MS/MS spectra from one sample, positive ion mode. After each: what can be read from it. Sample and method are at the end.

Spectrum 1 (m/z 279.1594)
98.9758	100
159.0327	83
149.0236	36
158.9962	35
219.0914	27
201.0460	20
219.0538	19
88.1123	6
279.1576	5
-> Tentative composition C16H23O4+. May be an in-source fragment. Some main peaks are unassigned, so the spectrum may be mixed. RT = 3.1 min

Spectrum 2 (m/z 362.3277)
327.2900	100	C20H39O3+ loss of H2O + NH3
345.3009	55	C20H41O4+ loss of NH3
253.2528	24	C17H33O+ loss of C3H11NO3
362.3264	15	precursor
271.2646	6	C17H35O2+ loss of C3H9NO2
95.0862	5	C7H11+
57.0722	4
71.0871	4
-> Likely the lipid MG 17:0 (C20H40O4, [M+NH4]+). RT = 3.1 min

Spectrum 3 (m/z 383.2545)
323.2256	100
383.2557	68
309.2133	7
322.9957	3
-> Tentative composition C20H40KO4+. Another ion of the same compound would help confirm this. RT = 3.1 min

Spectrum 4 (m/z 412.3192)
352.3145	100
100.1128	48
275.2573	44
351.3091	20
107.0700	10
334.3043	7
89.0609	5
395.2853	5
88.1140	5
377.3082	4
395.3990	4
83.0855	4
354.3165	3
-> Fragments with one fitting formula: 107.0700 C4H11O3+, 100.1128 C6H14N+, 89.0609 C4H9O2+. Formula: undetermined. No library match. RT = 3.1 min

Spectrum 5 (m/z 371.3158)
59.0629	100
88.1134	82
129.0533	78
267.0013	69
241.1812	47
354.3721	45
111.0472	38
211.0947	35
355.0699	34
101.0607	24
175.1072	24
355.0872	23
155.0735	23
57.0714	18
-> Tentative composition C22H43O4+. RT = 3.1 min

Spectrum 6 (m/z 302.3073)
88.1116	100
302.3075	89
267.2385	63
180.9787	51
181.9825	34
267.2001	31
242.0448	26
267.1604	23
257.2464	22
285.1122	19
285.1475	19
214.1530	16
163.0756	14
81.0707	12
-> Tentative composition C18H40NO2+. RT = 3.2 min

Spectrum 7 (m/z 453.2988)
327.2896	100	C20H39O3+ loss of C2H7O4P
435.2867	53	C22H44O6P+ loss of H2O
127.0166	4
-> C22H46O7P+; most likely C22H45O7P as [M+H]+. No structure assigned. RT = 3.2 min.
Possible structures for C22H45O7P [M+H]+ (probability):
CCCCCCCCCCCCCCCCC(=O)OCC(O)COP(=O)(OC)OC (in silico) (0.15)
not listed (0.85)

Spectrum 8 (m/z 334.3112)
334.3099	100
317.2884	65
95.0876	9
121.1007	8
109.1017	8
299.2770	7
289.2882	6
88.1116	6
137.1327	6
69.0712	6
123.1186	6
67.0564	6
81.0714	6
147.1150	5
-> Ion formula C22H40NO+; adduct and structure open. A better scan would help confirm this. RT = 3.2 min

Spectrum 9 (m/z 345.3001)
327.2902	100	C20H39O3+ loss of H2O
345.3018	37	precursor
253.2535	24	C17H33O+ loss of C3H8O3
328.0844	22
271.2673	8
57.0727	5
328.0113	5
95.0864	4	C7H11+
181.0168	4
71.0866	4
123.1173	3
85.1018	3
-> A weak lead: MG 17:0, C20H40O4, [M+H]+. RT = 3.2 min

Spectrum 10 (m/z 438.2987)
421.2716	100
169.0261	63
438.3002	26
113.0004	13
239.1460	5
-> Mass differences fit NH3 to 421.2716. Formula candidates: C26H41NNaO3+ 0.09. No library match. RT = 3.2 min

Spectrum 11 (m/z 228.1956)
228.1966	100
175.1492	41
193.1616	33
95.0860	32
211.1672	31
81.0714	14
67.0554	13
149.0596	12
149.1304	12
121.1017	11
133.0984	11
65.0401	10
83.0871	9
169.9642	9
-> Mass differences fit NH3 to 211.1672. Fragments with one fitting formula: 95.0860 C7H11+, 67.0554 C5H7+. Formula: undetermined. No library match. RT = 3.3 min

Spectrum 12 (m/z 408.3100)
149.0228	100	C8H5O3+
391.2848	53	C24H39O4+ loss of NH3
408.3085	20	precursor
250.1772	17
221.1744	15	C11H25O4+ loss of C13H17N
167.0331	12	C8H7O4+
279.1584	8	C16H23O4+ loss of C8H19N
266.1722	6
362.3048	5	C23H40NO2+ loss of CH2O2
71.0863	3
-> C24H42NO4+; most likely C24H38O4 as [M+NH4]+. No structure assigned. RT = 3.3 min.
Possible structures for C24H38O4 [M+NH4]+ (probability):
Bis(2-ethylhexyl) terephthalate, CCCCC(CC)COC(=O)c1ccc(C(=O)OCC(CC)CCCC)cc1 (0.30)
bis(2-ethylhexyl) benzene-1,3-dicarboxylate, CCCCC(CC)COC(=O)c1cccc(C(=O)OCC(CC)CCCC)c1 (0.09)
dioctyl benzene-1,4-dicarboxylate, CCCCCCCCOC(=O)c1ccc(C(=O)OCCCCCCCC)cc1 (0.06)
bis(6-methylheptyl) benzene-1,3-dicarboxylate, CC(C)CCCCCOC(=O)c1cccc(C(=O)OCCCCCC(C)C)c1 (0.04)
dioctyl benzene-1,3-dicarboxylate, CCCCCCCCOC(=O)c1cccc(C(=O)OCCCCCCCC)c1 (0.04)
not listed (0.47)

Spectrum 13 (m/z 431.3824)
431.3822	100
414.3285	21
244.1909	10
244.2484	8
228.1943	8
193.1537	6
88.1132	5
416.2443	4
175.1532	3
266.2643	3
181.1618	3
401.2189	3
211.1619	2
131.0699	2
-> Fragments with one fitting formula: 88.1132 C5H14N+. Formula: undetermined. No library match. RT = 3.3 min

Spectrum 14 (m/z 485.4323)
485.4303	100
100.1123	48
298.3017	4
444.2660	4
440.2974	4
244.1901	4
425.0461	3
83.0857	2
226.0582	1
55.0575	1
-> Fragments with one fitting formula: 100.1123 C6H14N+. Formula candidates: C28H57N2O4+ 0.36. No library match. RT = 3.3 min

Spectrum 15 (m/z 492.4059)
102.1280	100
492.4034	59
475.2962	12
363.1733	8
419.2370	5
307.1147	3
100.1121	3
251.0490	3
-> Fragments with one fitting formula: 102.1280 C6H16N+. Formula candidates: C30H54NO4+ 0.29. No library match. RT = 3.3 min

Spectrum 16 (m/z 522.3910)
132.1378	100	C7H18NO+
102.1283	73	C6H16N+
184.0721	48	C5H15NO4P+
487.4035	21
505.4166	19
435.2923	15
88.1118	10	C5H14N+
104.1064	8	C5H14NO+
101.1033	7
504.3479	5
427.3676	5
132.1129	4
100.1130	4	C6H14N+
451.3962	3
-> Tentative composition C27H57NO6P+. RT = 3.3 min

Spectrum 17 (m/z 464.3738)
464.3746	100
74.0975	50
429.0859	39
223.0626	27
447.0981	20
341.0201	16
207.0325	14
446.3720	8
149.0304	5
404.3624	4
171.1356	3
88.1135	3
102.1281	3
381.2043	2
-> Likely siloxane background ion. RT = 3.4 min

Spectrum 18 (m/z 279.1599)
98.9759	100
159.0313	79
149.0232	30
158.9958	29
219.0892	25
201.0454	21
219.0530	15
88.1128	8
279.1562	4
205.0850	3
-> Tentative composition C16H23O4+. May be an in-source fragment. Some main peaks are unassigned, so the spectrum may be mixed. RT = 3.4 min

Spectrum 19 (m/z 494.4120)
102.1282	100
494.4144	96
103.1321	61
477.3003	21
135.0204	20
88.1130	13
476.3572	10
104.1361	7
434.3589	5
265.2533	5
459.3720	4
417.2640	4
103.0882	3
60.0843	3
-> Fragments with one fitting formula: 102.1282 C6H16N+, 88.1130 C5H14N+. Formula: undetermined. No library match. RT = 3.5 min

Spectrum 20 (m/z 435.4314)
100.1122	100	C6H14N+
435.4328	84	precursor
88.1113	19	C5H14N+
375.2794	11
83.0871	7
352.1942	6
336.3282	6	C22H42NO+ loss of C6H13N
184.0770	3
-> Tentative composition C28H55N2O+. A better scan would help confirm this. RT = 3.8 min

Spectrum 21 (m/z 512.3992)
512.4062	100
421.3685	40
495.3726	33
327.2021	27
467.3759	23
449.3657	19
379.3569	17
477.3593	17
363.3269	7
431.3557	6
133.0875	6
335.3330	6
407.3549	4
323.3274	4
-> Mass differences fit NH3 to 495.3726, H2O + NH3 to 477.3593, CH3NO to 467.3759. Formula: undetermined. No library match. RT = 3.8 min

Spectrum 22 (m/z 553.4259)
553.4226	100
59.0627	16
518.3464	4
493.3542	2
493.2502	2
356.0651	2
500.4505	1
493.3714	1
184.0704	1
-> Tentative composition C31H57N2O6+. Another ion of the same compound would help confirm this. RT = 3.8 min

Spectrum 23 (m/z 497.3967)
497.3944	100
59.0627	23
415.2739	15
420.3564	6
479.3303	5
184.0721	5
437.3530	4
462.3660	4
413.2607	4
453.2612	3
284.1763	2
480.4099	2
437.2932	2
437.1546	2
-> Ion formula C28H53N2O5+; adduct and structure open. Another ion of the same compound would help confirm this. RT = 4.0 min

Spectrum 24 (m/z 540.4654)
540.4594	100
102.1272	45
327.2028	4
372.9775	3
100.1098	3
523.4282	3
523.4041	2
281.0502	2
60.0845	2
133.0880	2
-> Fragments with one fitting formula: 102.1272 C6H16N+. Formula candidates: C32H62NO5+ 0.18. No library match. RT = 4.0 min

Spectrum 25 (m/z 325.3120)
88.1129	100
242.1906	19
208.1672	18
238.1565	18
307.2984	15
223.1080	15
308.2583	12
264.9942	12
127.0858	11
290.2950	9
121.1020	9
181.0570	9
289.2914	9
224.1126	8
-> Tentative composition C21H41O2+. A better scan would help confirm this. RT = 4.0 min

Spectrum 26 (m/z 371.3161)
371.3159	100	precursor
129.0547	94	C6H9O3+
326.3297	52
59.0627	31
111.0444	29	C6H7O2+
259.1898	28	C14H27O4+ loss of C8H16
147.0643	27	C6H11O4+
101.0615	24
241.1819	21
88.1132	17
325.3260	17
354.1784	8
55.0573	7
268.2703	6
-> C22H43O4+; most likely C22H42O4 as [M+H]+. No structure assigned. A better scan would help confirm this. RT = 4.2 min.
Possible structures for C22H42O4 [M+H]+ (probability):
Di(2-ethylhexyl) adipate, CCCCC(CC)COC(=O)CCCCC(=O)OCC(CC)CCCC (0.30)
Dioctyl adipate, CCCCCCCCOC(=O)CCCCC(=O)OCCCCCCCC (0.09)
not listed (0.61)

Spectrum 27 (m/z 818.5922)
818.5894	100	precursor
800.5791	24	C44H83NO9P+ loss of H2O
184.0732	12	C5H15NO4P+
-> C44H85NO10P+; most likely C44H84NO10P as [M+H]+. No structure assigned. RT = 4.2 min

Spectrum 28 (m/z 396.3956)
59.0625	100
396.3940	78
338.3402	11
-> Tentative composition C24H50N3O+. Another ion of the same compound would help confirm this. Some main peaks are unassigned, so the spectrum may be mixed. RT = 4.5 min

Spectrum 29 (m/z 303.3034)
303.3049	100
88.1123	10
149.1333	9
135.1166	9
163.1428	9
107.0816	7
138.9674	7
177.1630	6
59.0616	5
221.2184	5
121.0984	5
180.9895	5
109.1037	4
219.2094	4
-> Ion formula C22H39+; adduct and structure open. May be an in-source fragment. RT = 4.5 min

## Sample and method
Species: Rattus norvegicus
Method: RP LC-QTOF
Material: plasma
Title: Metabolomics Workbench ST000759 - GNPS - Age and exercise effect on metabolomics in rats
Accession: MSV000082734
